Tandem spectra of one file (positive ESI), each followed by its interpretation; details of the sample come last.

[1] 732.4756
199.1685   100 <C12H23O2+>
732.4744   85 <precursor>
133.0855   18
200.1729   17
385.1757   17
679.4316   16
372.1752   12
371.1646   12 <C25H23O3+>
730.5191   11
386.1792   11 <C18H28NO8+>
ID: Ion C34H70NO15+, likely [M+NH4]+ of C34H66O15; structure open. Likely class: Carboxylic acids and derivatives. This scan alone may not settle the call. (p = 0.91). Retention 5.6 min.
Structure candidates for C34H66O15 [M+NH4]+, most likely first: CCCCCCCCCC(=O)OCCOCCOCCOCCOCCOCCOCCOCCOCCOCCOCCOCC(=O)O 46%; CCCCCCCCCC(=O)OCCOC(=O)COCCOCCOCCOCCOCCOCCOCCOCCOCCOCCO (in silico) 3%; none of these 51%

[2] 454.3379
199.1691   100 <C12H23O2+ from *CCOC(=O)CCCCCCCCC>
437.3103   15 <C22H45O8+ (NH3 lost)>
200.1716   11
454.3374   7 <precursor>
ID: Likely CCCCCCCCCC(=O)OCCOCCOCCOCCOCCOCCO (C22H44O8, [M+NH4]+). (p = 0.77). Retention 5.6 min.
Structure candidates for C22H44O8 [M+NH4]+, most likely first: CCCCCCCCCC(=O)OCCOCCOCCOCCOCCOCCO 77%; none of these 23%

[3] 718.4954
199.1694   100 <C12H23O2+>
718.4959   47 <precursor>
200.1736   13
133.0847   6
89.0594   6 <C4H9O2+>
701.4672   6 <C34H69O14+ (NH3 lost)>
ID: [M+NH4]+ of C34H68O14; best candidate, uncertain: CCCCCCCCCC(=O)OCCOCCOCCOCCOCCOCCOCCOCCOCCOCCOCCOCCO. (p = 0.63). Retention 5.6 min.
Structure candidates for C34H68O14 [M+NH4]+, most likely first: CCCCCCCCCC(=O)OCCOCCOCCOCCOCCOCCOCCOCCOCCOCCOCCOCCO 63%; none of these 37%

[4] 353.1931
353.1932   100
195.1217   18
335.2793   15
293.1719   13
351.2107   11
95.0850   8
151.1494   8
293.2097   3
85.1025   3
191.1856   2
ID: Best ion formula, uncertain: C17H30NaO6+. Retention 5.8 min.

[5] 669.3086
669.3099   100 <precursor>
667.3301   35
609.2877   19 <C29H46NaO12+ (C2H4O2 lost)>
610.2911   16
227.1796   15 <C17H23+>
489.2476   11 <C25H38NaO8+>
549.2675   10
89.0588   8 <C4H9O2+>
133.0863   8
341.2118   8 <C22H29O3+>
ID: Best ion formula, uncertain: C31H50NaO14+. (p = 0.58). Retention 5.7 min.

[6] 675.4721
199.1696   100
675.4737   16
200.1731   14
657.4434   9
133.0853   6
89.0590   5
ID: Likely CCCCCCCCCC(=O)OCCOCCOCCOCCOCCOCCOCCOCCOCCOCCOCCO (C32H64O13, [M+NH4]+). What was isolated is the M+1 isotope of that ion. (p = 0.70). Retention 5.6 min.

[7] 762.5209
199.1695   100 <C12H23O2+ from *CCOC(=O)CCCCCCCCC>
762.5211   75 <precursor>
200.1726   11
745.4963   9 <C36H73O15+ (NH3 lost)>
89.0595   8 <C4H9O2+ from *CCOCCO>
133.0861   7
746.4973   5
ID: Likely CCCCCCCCCC(=O)OCCOCCOCCOCCOCCOCCOCCOCCOCCOCCOCCOCCOCCO (C36H72O15, [M+NH4]+). Likely class: Fatty Acyls. (p = 0.73). Retention 5.6 min.
Structure candidates for C36H72O15 [M+NH4]+, most likely first: CCCCCCCCCC(=O)OCCOCCOCCOCCOCCOCCOCCOCCOCCOCCOCCOCCOCCO 73%; none of these 27%

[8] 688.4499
199.1697   100 <C12H23O2+>
688.4494   31 <precursor>
367.1919   7 <C23H27O4+>
349.1861   6 <C16H29O8+>
133.0916   5
363.1927   5 <C24H27O3+>
89.0620   5
200.1735   5
671.4208   5 <C32H63O14+ (NH3 lost)>
ID: Best ion formula, uncertain: C32H66NO14+. This scan alone may not settle the call. (p = 0.78). Retention 5.6 min.

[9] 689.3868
199.1691   100 <C12H23O2+>
349.1821   37 <C14H30NaO8+>
363.1970   31
89.0594   21 <C4H9O2+>
200.1749   17
635.4073   12
331.2479   9 <C18H35O5+>
350.1782   9
133.0887   8
147.0687   7
ID: Best ion formula, uncertain: C36H58NaO11+. (p = 0.60). Retention 5.7 min.

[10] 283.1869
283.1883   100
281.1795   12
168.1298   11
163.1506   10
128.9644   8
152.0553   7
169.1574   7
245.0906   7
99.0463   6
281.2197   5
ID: Best ion formula, uncertain: C14H28NaO4+. This scan alone may not settle the call. Retention 5.5 min.

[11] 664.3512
227.1788   100 <C17H23+>
587.3082   46 <C29H47O12+ (C2H7NO2 lost)>
171.1170   27 <C13H15+>
588.3059   23
661.4175   22
609.2935   22
285.2220   20 <C20H29O+>
157.1046   15
287.1999   14 <C19H27O2+>
527.2958   14
ID: Best ion formula, uncertain: C31H54NO14+. This ion alone may not settle the call. (p = 0.76). Retention 5.8 min.

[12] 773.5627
171.1382   100 <C10H19O2+>
117.0912   46 <C6H13O2+>
233.1756   37 <C12H25O4+>
215.1250   25
297.2396   24
175.1301   19
176.1348   18
771.4772   13
291.2212   13
454.3074   12
ID: [M+H]+ of C39H80O14; best candidate, uncertain: CC(O)COC(C)COC(C)COC(C)COC(C)COC(C)COC(C)COC(C)COC(C)COC(C)COC(C)COC(C)COC(C)CO. This scan alone may not settle the call. (p = 0.66). Retention 5.8 min.
Structure candidates for C39H80O14 [M+H]+, most likely first: CC(O)COC(C)COC(C)COC(C)COC(C)COC(C)COC(C)COC(C)COC(C)COC(C)COC(C)COC(C)COC(C)CO 66%; none of these 34%

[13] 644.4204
199.1692   100 <C12H23O2+ from *CCOC(=O)CCCCCCCCC>
644.4207   76 <precursor>
103.0381   12 <C4H7O3+ from *CCOCC(=O)O>
200.1713   11
627.3964   9 <C30H59O13+ (NH3 lost)>
133.0930   6
591.3727   6 <C30H55O11+ (2 H2O + NH3 lost)>
ID: Likely CCCCCCCCCC(=O)OCCOCCOCCOCCOCCOCCOCCOCCOCCOCC(=O)O (C30H58O13, [M+NH4]+). (p = 0.72). Retention 5.6 min.
Structure candidates for C30H58O13 [M+NH4]+, most likely first: CCCCCCCCCC(=O)OCCOCCOCCOCCOCCOCCOCCOCCOCCOCC(=O)O 72%; none of these 28%

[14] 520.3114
443.2654   100 <C23H39O8+ (C2H7NO2 lost)>
203.1790   85 <C15H23+>
383.2439   59 <C21H35O6+>
323.2220   45 <C19H31O4+>
147.1151   41
263.2013   38 <C17H27O2+>
444.2670   25
441.2905   17
463.2673   17
175.1547   16
ID: Composition C25H46NO10+; not identified further. This scan alone may not settle the call. (p = 0.92). Retention 5.8 min.

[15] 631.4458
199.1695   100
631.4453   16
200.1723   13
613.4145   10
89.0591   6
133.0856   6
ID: Candidate ion formulas, none certain: C40H59N2O4+ 0.24. Fragments with one fitting formula: 89.0591 C4H9O2+. Retention 5.6 min.

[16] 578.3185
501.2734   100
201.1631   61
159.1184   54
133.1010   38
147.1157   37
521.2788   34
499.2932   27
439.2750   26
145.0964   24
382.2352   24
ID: Best ion formula, uncertain: C27H48NO12+. This scan alone may not settle the call. Retention 5.5 min.

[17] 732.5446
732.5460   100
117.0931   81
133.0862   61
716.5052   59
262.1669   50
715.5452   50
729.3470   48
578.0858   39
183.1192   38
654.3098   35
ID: Best ion formula, uncertain: C36H78NO13+. This scan alone may not settle the call. Retention 5.5 min.

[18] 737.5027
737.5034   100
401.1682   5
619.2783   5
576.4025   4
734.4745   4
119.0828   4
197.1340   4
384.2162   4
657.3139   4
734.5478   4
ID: Best ion formula, uncertain: C36H74NaO13+. This ion alone may not settle the call. Retention 5.5 min.

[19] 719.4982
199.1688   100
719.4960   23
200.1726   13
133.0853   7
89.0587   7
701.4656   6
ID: [M+NH4]+ of C34H68O14; best candidate, uncertain: CCCCCCCCCC(=O)OCCOCCOCCOCCOCCOCCOCCOCCOCCOCCOCCOCCO. What was isolated is the M+1 isotope of that ion. (p = 0.56). Retention 5.6 min.

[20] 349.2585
199.1692   100 <C12H23O2+ from *CCOC(=O)CCCCCCCCC>
200.1722   12
151.1476   10 <C11H19+>
95.0867   7
211.1664   5
109.1002   4 <C8H13+>
ID: Likely 2-[2-[2-(2-hydroxyethoxy)ethoxy]ethoxy]ethyl decanoate, CCCCCCCCCC(=O)OCCOCCOCCOCCO (C18H36O6, [M+H]+). (p = 0.71). Retention 5.6 min.
Structure candidates for C18H36O6 [M+H]+, most likely first: 2-[2-[2-(2-hydroxyethoxy)ethoxy]ethoxy]ethyl decanoate, CCCCCCCCCC(=O)OCCOCCOCCOCCO 71%; none of these 29%

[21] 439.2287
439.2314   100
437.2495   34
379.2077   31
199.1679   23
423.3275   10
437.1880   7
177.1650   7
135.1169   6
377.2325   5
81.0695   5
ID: Best ion formula, uncertain: C21H36NaO8+. This scan alone may not settle the call. Retention 5.6 min.

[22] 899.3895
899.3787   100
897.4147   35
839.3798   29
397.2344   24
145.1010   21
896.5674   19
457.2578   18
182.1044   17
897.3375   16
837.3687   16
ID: Best ion formula, uncertain: C41H64NaO20+. This scan alone may not settle the call. Retention 5.7 min.

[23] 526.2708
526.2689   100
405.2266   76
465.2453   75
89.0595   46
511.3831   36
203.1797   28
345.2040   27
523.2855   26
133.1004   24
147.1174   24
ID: Fragments with one fitting formula: 147.1174 C11H15+, 89.0595 C4H9O2+. Retention 5.8 min.

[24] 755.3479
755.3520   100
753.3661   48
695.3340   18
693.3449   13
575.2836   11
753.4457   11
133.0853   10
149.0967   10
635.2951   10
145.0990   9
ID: Neutral losses: C6H12O6 to 575.2836. Fragments with one fitting formula: 149.0967 C10H13O+. Retention 5.7 min.

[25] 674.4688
199.1694   100 <C12H23O2+ from *CCOC(=O)CCCCCCCCC>
674.4695   83 <precursor>
657.4430   15 <C32H65O13+ (NH3 lost)>
200.1738   14
133.0856   6
658.4457   5
89.0595   5 <C4H9O2+ from *CCOCCO>
ID: Likely CCCCCCCCCC(=O)OCCOCCOCCOCCOCCOCCOCCOCCOCCOCCOCCO (C32H64O13, [M+NH4]+). (p = 0.76). Retention 5.6 min.
Structure candidates for C32H64O13 [M+NH4]+, most likely first: CCCCCCCCCC(=O)OCCOCCOCCOCCOCCOCCOCCOCCOCCOCCOCCO 76%; none of these 24%

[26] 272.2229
90.0551   100 <C3H8NO2+>
151.1467   15
152.1523   13
81.0694   13 <C6H9+>
226.2647   10
79.0544   8 <C6H7+>
91.0617   7
95.0836   7
226.2238   7
266.1184   7
ID: Ion C15H30NO3+, likely [M+H]+ of C15H29NO3; structure open. This scan alone may not settle the call. (p = 0.80). Retention 5.7 min.

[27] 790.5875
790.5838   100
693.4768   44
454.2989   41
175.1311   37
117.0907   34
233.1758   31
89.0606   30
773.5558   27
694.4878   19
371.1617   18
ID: Best ion formula, uncertain: C39H84NO14+. This scan alone may not settle the call. Retention 5.8 min.

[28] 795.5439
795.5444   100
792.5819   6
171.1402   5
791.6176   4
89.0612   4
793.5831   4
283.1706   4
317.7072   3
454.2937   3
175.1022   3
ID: Best ion formula, uncertain: C39H80NaO14+. This ion alone may not settle the call. Retention 5.8 min.

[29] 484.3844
467.3569   100 <C24H51O8+ (NH3 lost)>
327.1994   76 <C14H31O8+>
484.3851   75 <precursor>
89.0599   59 <C4H9O2+>
133.0842   48
468.3638   41
177.1119   24 <C8H17O4+>
340.2935   11
155.0119   10
273.2414   8
ID: Tentatively CCCCCCCCCCOCCOCCOCCOCCOCCOCCOCCO or a related isomer (C24H50O8, [M+NH4]+). (p = 0.56). Retention 5.8 min.
Structure candidates for C24H50O8 [M+NH4]+, most likely first: CCCCCCCCCCOCCOCCOCCOCCOCCOCCOCCO 56%; CC(C)CCCCCCCOCCOCCOCCOCCOCCOCCOCCO 6%; none of these 38%

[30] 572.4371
572.4374   100 <precursor>
555.4099   50 <C28H59O10+ (NH3 lost)>
89.0589   39 <C4H9O2+>
133.0860   30
177.1129   14 <C8H17O4+>
415.2524   13 <C18H39O10+>
556.4243   11
85.1007   7 <C6H13+>
199.1700   6 <C12H23O2+>
221.1361   5
ID: Tentatively CCCCCCCCCCOCCOCCOCCOCCOCCOCCOCCOCCOCCO or a related isomer (C28H58O10, [M+NH4]+). (p = 0.52). Retention 5.8 min.
Structure candidates for C28H58O10 [M+NH4]+, most likely first: CCCCCCCCCCOCCOCCOCCOCCOCCOCCOCCOCCOCCO 52%; CC(C)CCCCCCCOCCOCCOCCOCCOCCOCCOCCOCCOCCO 4%; none of these 44%

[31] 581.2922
581.2949   100 <precursor>
201.1612   27
501.2601   26
261.1851   22 <C17H25O2+>
521.2715   21 <C26H42NaO9+ (C2H4O2 lost)>
159.1168   20 <C12H15+>
523.2478   18 <C25H40NaO10+ (C3H6O lost)>
401.2277   15 <C22H34NaO5+>
171.1364   14
121.1018   13 <C9H13+>
ID: Best ion formula, uncertain: C28H46NaO11+. (p = 0.60). Retention 5.5 min.

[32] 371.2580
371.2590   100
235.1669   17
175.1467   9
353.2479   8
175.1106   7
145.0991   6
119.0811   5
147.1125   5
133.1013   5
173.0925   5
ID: Composition C24H35O3+; not identified further. This scan alone may not settle the call. Retention 5.8 min.

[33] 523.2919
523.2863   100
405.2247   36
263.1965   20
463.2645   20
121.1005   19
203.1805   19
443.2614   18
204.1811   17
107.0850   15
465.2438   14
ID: Fragments with one fitting formula: 121.1005 C9H13+, 107.0850 C8H11+. Retention 5.8 min.

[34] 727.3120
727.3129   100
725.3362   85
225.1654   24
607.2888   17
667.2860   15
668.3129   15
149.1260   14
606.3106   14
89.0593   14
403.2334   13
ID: Best ion formula, uncertain: C33H52NaO16+. This ion alone may not settle the call. Retention 5.4 min.

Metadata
Organism: Homo sapiens
Mass spectrometer: maXis
Study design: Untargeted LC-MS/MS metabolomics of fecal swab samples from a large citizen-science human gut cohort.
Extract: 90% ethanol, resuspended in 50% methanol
Material: feces
Clinical group: unhealthy (not otherwise specified)
Dataset: AmericanGut3K dataset
